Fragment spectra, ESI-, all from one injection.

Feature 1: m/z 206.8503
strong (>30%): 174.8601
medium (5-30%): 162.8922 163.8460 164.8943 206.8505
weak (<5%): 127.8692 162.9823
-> Likely inorganic or metal-containing ion. Confidence 0.80. The spectrum may be mixed. It comes off at 31.5 min. CE 21.5.

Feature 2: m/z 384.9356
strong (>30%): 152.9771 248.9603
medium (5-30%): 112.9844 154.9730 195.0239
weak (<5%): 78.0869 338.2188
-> Likely inorganic or metal-containing ion. Confidence 0.80. The spectrum may be mixed. It comes off at 31.6 min. CE 21.5.

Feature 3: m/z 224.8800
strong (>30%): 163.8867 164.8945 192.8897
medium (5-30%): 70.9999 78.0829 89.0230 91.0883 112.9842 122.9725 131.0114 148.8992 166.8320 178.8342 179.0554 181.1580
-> Likely inorganic or metal-containing ion. Confidence 0.80. It comes off at 31.6 min. CE 21.5.

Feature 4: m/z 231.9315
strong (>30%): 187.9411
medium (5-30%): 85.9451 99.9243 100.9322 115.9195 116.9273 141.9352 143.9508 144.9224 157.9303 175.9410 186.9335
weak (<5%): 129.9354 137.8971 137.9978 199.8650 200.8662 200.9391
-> Likely inorganic or metal-containing ion. Confidence 0.80. It comes off at 31.6 min. CE 21.5.

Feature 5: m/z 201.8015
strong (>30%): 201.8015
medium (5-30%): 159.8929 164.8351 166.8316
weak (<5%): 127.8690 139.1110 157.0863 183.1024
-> Likely inorganic or metal-containing ion. Confidence 0.80. It comes off at 31.6 min. CE 21.5.

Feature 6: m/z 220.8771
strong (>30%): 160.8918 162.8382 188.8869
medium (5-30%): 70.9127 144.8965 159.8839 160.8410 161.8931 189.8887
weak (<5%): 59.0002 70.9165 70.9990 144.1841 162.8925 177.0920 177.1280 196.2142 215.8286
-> Likely inorganic or metal-containing ion. Confidence 0.80. The spectrum may be mixed. It comes off at 31.6 min. CE 21.5.

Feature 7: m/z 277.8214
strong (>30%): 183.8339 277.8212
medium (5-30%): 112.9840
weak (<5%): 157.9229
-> Likely inorganic or metal-containing ion. This scan alone may not settle the call. Confidence 0.78. It comes off at 31.6 min. CE 21.5.

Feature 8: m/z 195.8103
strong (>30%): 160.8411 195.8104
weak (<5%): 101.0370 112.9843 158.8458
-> Likely inorganic or metal-containing ion. Confidence 0.80. It comes off at 31.6 min. CE 21.5.

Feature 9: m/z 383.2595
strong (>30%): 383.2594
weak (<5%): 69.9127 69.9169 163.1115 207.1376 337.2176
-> C25H35O3-; most likely C25H36O3 as [M-H]-. No structure assigned. It comes off at 31.6 min. CE 21.5.

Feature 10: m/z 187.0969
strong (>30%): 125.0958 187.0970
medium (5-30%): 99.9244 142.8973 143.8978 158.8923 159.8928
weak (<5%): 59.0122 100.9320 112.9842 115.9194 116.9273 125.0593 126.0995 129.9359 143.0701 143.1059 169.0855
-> Likely inorganic or metal-containing ion. This scan alone may not settle the call. Confidence 0.78. It comes off at 31.6 min. CE 21.5.

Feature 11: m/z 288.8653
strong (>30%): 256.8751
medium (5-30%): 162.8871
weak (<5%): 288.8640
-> Likely inorganic or metal-containing ion. Confidence 0.65. It comes off at 31.6 min. CE 21.5.

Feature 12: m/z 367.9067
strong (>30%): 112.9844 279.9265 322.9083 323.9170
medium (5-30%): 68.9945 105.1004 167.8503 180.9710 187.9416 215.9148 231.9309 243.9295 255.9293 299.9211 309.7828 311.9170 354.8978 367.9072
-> Likely inorganic or metal-containing ion. Confidence 0.80. It comes off at 31.6 min. CE 21.5.

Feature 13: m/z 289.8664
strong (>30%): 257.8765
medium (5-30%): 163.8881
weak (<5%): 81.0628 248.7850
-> Likely inorganic or metal-containing ion. This scan alone may not settle the call. Confidence 0.78. It comes off at 31.6 min. CE 21.5.

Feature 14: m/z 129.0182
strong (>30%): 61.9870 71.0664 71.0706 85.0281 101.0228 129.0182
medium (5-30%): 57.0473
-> Likely inorganic or metal-containing ion. This scan alone may not settle the call. Confidence 0.78. The spectrum may be mixed. It comes off at 31.6 min. CE 21.5.

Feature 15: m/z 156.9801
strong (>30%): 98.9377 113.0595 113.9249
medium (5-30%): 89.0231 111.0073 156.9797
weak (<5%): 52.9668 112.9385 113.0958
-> Likely inorganic or metal-containing ion. This scan alone may not settle the call. Confidence 0.78. The spectrum may be mixed. It comes off at 31.6 min. CE 21.5.

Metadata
Organism or sample type: Solanum lycopersicum
MS platform: Thermo Q Exactive Plus Orbitrap
Study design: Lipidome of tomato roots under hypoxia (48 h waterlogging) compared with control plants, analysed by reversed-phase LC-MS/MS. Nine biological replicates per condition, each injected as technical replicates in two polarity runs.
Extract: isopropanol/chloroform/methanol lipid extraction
Strain: Moneymaker
Method: C30 reversed phase, negative mode
Treatment: hypoxia (48 h waterlogging)
Material: roots
Project: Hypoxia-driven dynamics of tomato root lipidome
